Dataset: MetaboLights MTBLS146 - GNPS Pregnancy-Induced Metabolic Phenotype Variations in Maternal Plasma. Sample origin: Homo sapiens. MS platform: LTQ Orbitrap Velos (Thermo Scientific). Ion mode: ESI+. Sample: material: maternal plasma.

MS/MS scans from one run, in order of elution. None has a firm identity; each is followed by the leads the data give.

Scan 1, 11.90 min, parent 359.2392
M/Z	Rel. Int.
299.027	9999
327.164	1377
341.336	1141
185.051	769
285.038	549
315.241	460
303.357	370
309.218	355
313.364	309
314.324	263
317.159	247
Reads as siloxane background ion. This scan alone may not settle the call.

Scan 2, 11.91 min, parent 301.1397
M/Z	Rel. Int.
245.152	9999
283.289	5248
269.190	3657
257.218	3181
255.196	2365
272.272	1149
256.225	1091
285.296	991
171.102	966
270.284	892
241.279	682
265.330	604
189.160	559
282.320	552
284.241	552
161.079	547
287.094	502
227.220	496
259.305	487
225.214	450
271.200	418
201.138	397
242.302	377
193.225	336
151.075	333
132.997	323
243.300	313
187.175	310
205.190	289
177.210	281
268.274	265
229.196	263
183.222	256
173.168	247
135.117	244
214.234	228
Ion formula C16H22NaO4+; adduct and structure open. Another ion of the same compound would help confirm this. Some main peaks are unassigned, so the spectrum may be mixed.

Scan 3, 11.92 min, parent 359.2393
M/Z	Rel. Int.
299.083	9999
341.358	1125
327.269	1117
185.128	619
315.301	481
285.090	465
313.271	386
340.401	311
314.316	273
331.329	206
Reads as siloxane background ion. This scan alone may not settle the call.

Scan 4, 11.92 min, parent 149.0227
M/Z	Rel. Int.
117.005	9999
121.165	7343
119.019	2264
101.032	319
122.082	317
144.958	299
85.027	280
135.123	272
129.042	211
Ion formula C8H5O3+; adduct and structure open. Possibly formed in the source. Some main peaks are unassigned, so the spectrum may be mixed.

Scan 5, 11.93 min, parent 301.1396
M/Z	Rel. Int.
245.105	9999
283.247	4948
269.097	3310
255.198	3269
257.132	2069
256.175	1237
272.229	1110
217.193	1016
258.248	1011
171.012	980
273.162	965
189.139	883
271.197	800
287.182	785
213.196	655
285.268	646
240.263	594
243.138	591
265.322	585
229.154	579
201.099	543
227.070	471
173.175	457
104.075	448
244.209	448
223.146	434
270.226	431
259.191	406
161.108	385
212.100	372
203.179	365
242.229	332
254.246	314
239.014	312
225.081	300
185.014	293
Ion formula C16H22NaO4+; adduct and structure open. Another ion of the same compound would help confirm this. Some main peaks are unassigned, so the spectrum may be mixed.

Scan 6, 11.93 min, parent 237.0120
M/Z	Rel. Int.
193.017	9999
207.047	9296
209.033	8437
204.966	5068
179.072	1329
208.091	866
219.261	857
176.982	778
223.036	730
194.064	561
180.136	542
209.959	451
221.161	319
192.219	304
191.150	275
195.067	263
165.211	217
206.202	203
Reads as inorganic or metal-containing ion. This scan alone may not settle the call.

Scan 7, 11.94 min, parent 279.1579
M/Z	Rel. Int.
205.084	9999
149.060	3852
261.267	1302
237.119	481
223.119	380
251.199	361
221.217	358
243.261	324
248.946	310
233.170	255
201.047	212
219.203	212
Ion C16H23O4+, likely [M+H]+ of C16H22O4; structure open. Some main peaks are unassigned, so the spectrum may be mixed.

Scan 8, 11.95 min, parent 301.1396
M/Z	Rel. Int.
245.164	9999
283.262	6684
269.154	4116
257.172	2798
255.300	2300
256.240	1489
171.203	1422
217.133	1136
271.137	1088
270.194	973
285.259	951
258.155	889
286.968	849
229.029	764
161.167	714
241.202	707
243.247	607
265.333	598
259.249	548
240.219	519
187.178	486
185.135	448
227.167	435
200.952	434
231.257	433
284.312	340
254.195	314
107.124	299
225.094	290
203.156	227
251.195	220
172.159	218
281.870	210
Ion formula C16H22NaO4+; adduct and structure open. Another ion of the same compound would help confirm this. Some main peaks are unassigned, so the spectrum may be mixed.

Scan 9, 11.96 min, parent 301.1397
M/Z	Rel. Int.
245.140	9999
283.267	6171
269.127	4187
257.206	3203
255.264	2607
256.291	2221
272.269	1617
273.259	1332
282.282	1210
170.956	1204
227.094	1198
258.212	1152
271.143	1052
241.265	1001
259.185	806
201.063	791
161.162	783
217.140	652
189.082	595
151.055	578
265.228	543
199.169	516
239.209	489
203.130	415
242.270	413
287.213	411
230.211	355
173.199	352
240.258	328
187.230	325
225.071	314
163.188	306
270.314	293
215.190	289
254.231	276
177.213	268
Ion formula C16H22NaO4+; adduct and structure open. Another ion of the same compound would help confirm this. Some main peaks are unassigned, so the spectrum may be mixed.

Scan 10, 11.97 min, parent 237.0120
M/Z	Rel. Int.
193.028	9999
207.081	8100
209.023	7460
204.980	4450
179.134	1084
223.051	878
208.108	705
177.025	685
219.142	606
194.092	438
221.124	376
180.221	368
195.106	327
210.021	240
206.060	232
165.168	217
Reads as inorganic or metal-containing ion. This scan alone may not settle the call.

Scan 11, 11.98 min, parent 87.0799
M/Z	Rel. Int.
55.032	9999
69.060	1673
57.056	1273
Tentative composition C5H11O+. This scan alone may not settle the call. Some main peaks are unassigned, so the spectrum may be mixed.

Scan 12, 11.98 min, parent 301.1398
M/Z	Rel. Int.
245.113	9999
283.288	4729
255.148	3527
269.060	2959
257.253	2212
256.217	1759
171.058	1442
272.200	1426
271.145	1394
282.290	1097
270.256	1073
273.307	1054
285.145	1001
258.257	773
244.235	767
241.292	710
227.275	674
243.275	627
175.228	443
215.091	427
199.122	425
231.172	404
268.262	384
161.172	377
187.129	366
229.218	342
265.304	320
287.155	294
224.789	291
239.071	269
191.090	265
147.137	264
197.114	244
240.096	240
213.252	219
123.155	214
Ion formula C16H22NaO4+; adduct and structure open. Another ion of the same compound would help confirm this. Some main peaks are unassigned, so the spectrum may be mixed.

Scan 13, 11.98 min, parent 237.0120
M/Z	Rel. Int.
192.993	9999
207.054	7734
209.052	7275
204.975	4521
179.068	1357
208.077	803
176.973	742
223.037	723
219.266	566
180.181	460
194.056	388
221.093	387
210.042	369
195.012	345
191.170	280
Reads as inorganic or metal-containing ion. This scan alone may not settle the call.

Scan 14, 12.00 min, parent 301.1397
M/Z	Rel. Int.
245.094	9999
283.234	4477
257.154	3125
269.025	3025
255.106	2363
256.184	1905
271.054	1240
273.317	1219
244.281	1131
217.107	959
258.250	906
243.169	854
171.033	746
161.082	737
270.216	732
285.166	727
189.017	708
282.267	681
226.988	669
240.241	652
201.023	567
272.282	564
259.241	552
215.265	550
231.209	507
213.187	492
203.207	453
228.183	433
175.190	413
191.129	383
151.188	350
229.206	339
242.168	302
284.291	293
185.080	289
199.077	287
Tentative composition C16H22NaO4+. Another ion of the same compound would help confirm this. Some main peaks are unassigned, so the spectrum may be mixed.

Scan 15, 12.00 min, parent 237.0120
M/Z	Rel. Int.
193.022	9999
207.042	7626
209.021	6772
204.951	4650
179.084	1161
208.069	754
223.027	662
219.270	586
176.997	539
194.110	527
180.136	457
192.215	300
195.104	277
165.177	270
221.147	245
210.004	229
Reads as inorganic or metal-containing ion. This scan alone may not settle the call.
